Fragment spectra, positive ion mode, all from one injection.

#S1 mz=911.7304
(55.0547 9%) "C4H7+" | (57.0703 15%) "C4H9+" | (67.0545 15%) "C5H7+" | (69.0702 17%) "C5H9+" | (71.0859 18%) "C5H11+" | (81.0700 18%) "C6H9+" | (83.0856 11%) "C6H11+" | (85.1014 5%) "C6H13+" | (93.0700 4%) | (95.0855 23%) "C7H11+" | (97.1013 6%) "C7H13+" | (99.0803 3%) | (107.0853 4%) | (109.1012 12%) "C8H13+" | (121.1014 4%) | (123.1172 5%) "C9H15+" | (135.1170 4%) | (187.2255 2%) | (254.0921 3%) | (317.2080 3%) | (335.2191 100%) "C18H32NaO4+" | (336.2242 3%) | (457.0133 3%) | (629.4730 4%) "C37H66NaO6+" | (655.4895 3%) | (758.4821 3%) | (896.1395 3%)
Call: Tentative composition C55H100NaO8+. This ion alone may not settle the call. Elutes at 11.1 min.

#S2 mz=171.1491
(52.9499 5%) | (72.0447 56%) "C3H6NO+" | (83.0858 11%) "C6H11+" | (89.0711 95%) "C3H9N2O+" | (107.0185 5%) | (116.9718 42%) | (137.9026 6%) | (139.9881 6%) | (171.1494 100%) "C9H19N2O+ (precursor)"
Call: [M+H]+ of C9H18N2O; best candidate, uncertain: 3-Cyclohexyl-1,1-dimethylurea, CN(C)C(=O)NC1CCCCC1. Elutes at 11.3 min.
Structure candidates for C9H18N2O [M+H]+, most likely first: 3-Cyclohexyl-1,1-dimethylurea, CN(C)C(=O)NC1CCCCC1 (57%) | other (43%)

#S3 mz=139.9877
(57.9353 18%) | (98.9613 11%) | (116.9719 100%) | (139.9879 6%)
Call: Likely inorganic or metal-containing ion. Elutes at 11.1 min.

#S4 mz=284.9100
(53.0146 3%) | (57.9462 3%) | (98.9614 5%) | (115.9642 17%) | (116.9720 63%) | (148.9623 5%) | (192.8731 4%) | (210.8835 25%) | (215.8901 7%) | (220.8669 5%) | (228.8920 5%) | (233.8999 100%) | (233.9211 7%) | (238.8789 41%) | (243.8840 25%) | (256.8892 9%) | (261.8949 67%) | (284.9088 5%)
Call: Likely inorganic or metal-containing ion. Elutes at 11.2 min.

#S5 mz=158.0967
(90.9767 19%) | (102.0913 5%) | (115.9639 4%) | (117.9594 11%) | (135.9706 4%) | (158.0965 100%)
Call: Likely inorganic or metal-containing ion. A better scan would help confirm this. Elutes at 11.2 min.

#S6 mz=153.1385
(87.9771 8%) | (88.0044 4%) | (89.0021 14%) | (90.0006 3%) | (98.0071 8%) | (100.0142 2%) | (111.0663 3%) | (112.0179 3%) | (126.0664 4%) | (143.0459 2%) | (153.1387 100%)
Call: Tentative composition C9H17N2+. A better scan would help confirm this. Elutes at 11.2 min.

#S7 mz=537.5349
(281.2948 27%) "C18H37N2+" | (282.2787 100%) "C18H36NO+" | (283.2822 9%) | (299.3053 18%) "C18H39N2O+" | (537.5365 2%) "C34H69N2O2+ (precursor)"
Call: [M+H]+ of C34H68N2O2; a weak lead is N-[2-(hexadecanoylamino)ethyl]hexadecanamide, CCCCCCCCCCCCCCCC(=O)NCCNC(=O)CCCCCCCCCCCCCCC or something close to it. Likely class: Fatty Acyls. Elutes at 11.2 min.
Structure candidates for C34H68N2O2 [M+H]+, most likely first: N-[2-(hexadecanoylamino)ethyl]hexadecanamide, CCCCCCCCCCCCCCCC(=O)NCCNC(=O)CCCCCCCCCCCCCCC (68%) | other (32%)

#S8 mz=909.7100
(55.0548 11%) "C4H7+" | (57.0704 27%) "C4H9+" | (67.0545 20%) "C5H7+" | (69.0701 23%) "C5H9+" | (71.0859 31%) "C5H11+" | (79.0545 4%) "C6H7+" | (81.0702 32%) "C6H9+" | (83.0857 20%) "C6H11+" | (85.1013 11%) "C6H13+" | (93.0702 5%) "C7H9+" | (95.0856 35%) "C7H11+" | (97.1012 14%) "C7H13+" | (99.0807 3%) | (107.0856 5%) "C8H11+" | (109.1012 11%) "C8H13+" | (111.1169 3%) | (121.1012 10%) "C9H13+" | (123.1166 4%) "C9H15+" | (135.1170 13%) "C10H15+" | (177.1274 3%) | (293.2105 14%) "C18H29O3+" | (333.2038 100%) "C18H30NaO4+" | (334.2047 3%) | (370.9065 3%) | (403.7360 3%) | (412.7006 3%) | (582.4209 3%) | (618.9213 3%) | (627.4529 4%) | (653.4714 6%) | (705.9103 3%) | (731.3665 3%) | (848.3177 3%)
Call: Tentative composition C55H98NaO8+. Elutes at 11.4 min.

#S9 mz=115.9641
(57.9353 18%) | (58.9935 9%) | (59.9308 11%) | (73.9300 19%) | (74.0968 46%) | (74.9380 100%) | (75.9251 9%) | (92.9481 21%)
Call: Likely inorganic or metal-containing ion. Elutes at 11.5 min.

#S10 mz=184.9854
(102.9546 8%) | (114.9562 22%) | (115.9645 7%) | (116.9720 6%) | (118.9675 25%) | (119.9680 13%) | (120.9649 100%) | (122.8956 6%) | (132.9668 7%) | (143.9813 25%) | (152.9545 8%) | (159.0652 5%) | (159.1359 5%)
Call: Likely inorganic or metal-containing ion. Elutes at 11.1 min.

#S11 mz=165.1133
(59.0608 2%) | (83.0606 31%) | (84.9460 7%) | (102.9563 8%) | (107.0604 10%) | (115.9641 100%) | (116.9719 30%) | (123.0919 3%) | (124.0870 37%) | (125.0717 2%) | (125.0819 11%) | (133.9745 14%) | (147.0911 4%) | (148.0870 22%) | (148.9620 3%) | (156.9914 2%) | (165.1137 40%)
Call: Composition C8H13N4+; not identified further. A better scan would help confirm this. Elutes at 11.5 min.

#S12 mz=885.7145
(57.0704 35%) "C4H9+" | (67.0547 21%) "C5H7+" | (69.0701 9%) "C5H9+" | (71.0860 31%) "C5H11+" | (81.0702 23%) "C6H9+" | (83.0856 9%) "C6H11+" | (85.1015 19%) "C6H13+" | (95.0856 26%) "C7H11+" | (97.1015 7%) "C7H13+" | (100.8879 5%) | (109.1012 10%) "C8H13+" | (112.8436 5%) | (287.7076 6%) | (289.6926 6%) | (335.2199 100%) "C18H32NaO4+" | (370.7955 6%) | (629.4722 8%) | (727.0876 7%)
Call: Tentative composition C53H98NaO8+. This ion alone may not settle the call. Elutes at 11.2 min.

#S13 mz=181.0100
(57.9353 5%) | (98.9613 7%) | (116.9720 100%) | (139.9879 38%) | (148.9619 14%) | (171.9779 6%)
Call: Likely inorganic or metal-containing ion. Elutes at 11.2 min.

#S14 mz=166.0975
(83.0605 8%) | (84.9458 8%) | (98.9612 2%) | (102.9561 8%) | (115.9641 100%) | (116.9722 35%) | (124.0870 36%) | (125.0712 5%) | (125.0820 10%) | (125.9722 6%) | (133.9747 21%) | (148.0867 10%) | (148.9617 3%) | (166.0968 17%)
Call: Composition C8H12N3O+; not identified further. A better scan would help confirm this. Much of the strong signal is not assigned to this ion. Elutes at 11.1 min.

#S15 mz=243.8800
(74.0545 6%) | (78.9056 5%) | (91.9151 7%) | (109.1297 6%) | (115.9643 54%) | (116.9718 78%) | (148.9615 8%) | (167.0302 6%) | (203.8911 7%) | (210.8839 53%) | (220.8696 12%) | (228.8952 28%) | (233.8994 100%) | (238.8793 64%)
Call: Likely inorganic or metal-containing ion. Elutes at 11.2 min.

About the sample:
Organism or sample type: Mus musculus
Acquired on: Q Exactive
Preparation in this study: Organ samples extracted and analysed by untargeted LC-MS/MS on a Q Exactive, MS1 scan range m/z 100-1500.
Material: lung
Sex: female
Study: ABX 3D Mouse Plates 22-28
Keywords: 3DMouse
